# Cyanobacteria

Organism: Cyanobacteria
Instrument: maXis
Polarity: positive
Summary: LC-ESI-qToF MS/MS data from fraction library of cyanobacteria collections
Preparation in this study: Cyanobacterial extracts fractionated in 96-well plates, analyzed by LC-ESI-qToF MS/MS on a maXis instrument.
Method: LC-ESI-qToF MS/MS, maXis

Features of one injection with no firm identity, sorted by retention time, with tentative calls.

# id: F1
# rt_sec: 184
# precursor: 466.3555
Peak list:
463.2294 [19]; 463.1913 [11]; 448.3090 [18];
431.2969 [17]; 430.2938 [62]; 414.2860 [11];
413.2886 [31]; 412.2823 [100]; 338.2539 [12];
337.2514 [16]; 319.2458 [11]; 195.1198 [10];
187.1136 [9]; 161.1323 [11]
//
Tentative composition C27H48NO5+. Much of the strong signal is not assigned to this ion.

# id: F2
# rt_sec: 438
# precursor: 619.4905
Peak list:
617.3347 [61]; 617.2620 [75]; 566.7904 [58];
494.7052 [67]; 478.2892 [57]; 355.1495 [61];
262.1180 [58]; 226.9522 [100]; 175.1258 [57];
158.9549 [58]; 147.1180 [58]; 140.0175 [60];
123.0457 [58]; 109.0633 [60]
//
Tentative composition C38H67O6+. A better scan would help confirm this.

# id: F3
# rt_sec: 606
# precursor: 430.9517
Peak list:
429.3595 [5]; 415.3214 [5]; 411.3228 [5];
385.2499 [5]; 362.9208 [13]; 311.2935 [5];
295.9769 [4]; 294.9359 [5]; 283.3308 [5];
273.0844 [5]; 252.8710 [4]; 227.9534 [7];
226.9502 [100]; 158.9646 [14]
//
Reads as inorganic or metal-containing ion. A better scan would help confirm this. Confidence 0.68.

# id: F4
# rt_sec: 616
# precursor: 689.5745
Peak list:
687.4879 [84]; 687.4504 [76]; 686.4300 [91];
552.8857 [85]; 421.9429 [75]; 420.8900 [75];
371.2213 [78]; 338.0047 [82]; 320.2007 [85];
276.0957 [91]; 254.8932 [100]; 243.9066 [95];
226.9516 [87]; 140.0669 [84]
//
Tentative composition C41H78NaO6+. This ion alone may not settle the call.

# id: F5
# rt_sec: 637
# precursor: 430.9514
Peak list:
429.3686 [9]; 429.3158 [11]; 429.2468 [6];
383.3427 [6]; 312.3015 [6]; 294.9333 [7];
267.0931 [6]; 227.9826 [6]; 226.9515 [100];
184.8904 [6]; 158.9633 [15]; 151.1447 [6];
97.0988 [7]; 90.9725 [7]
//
Reads as inorganic or metal-containing ion. Confidence 0.80.

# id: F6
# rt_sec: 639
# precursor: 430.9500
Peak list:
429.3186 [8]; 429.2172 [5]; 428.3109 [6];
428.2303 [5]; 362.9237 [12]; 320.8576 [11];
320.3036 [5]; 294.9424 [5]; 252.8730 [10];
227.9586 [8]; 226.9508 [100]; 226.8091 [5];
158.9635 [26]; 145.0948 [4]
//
Reads as inorganic or metal-containing ion. Confidence 0.80.

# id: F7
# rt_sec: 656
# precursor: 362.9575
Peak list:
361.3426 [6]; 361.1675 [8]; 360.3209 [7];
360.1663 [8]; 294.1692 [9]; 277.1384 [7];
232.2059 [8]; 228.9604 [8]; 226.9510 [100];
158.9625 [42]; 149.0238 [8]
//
Reads as inorganic or metal-containing ion. A better scan would help confirm this. Confidence 0.54.

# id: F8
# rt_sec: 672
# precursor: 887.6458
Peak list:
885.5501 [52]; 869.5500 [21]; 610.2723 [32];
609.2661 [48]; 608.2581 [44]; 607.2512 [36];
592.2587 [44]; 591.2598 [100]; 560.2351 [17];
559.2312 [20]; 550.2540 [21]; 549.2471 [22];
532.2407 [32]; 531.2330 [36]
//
Tentative composition C54H88NaO8+. A better scan would help confirm this. Much of the strong signal is not assigned to this ion.

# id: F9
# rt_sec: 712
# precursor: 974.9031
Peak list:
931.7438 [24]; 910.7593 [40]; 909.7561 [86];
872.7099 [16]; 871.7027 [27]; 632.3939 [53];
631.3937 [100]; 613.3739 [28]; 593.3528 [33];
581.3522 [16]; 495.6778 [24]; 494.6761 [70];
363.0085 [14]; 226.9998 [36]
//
Tentative composition C62H120NO6+. A better scan would help confirm this. Much of the strong signal is not assigned to this ion.

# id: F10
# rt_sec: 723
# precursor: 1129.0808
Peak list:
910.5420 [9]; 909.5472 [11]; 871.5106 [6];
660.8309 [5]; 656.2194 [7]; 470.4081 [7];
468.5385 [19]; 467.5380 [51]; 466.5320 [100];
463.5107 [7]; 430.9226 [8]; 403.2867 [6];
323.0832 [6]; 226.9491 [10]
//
Tentative composition C68H142N3O8+. This ion alone may not settle the call. Confidence 0.56.
Peak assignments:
  466.5320 = C32H68N+
  470.4081 = C30H52N3O+

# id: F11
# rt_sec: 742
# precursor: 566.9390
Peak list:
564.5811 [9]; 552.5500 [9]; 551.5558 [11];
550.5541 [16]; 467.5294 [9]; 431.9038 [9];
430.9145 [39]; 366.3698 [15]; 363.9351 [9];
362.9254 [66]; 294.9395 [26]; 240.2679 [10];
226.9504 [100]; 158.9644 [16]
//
Reads as inorganic or metal-containing ion. A better scan would help confirm this. Confidence 0.70.

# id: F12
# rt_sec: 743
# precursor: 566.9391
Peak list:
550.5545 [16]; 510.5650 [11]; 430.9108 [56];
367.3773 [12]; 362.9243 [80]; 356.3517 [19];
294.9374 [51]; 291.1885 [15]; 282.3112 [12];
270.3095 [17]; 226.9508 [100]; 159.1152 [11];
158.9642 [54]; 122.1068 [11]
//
Reads as inorganic or metal-containing ion. A better scan would help confirm this. Confidence 0.70.
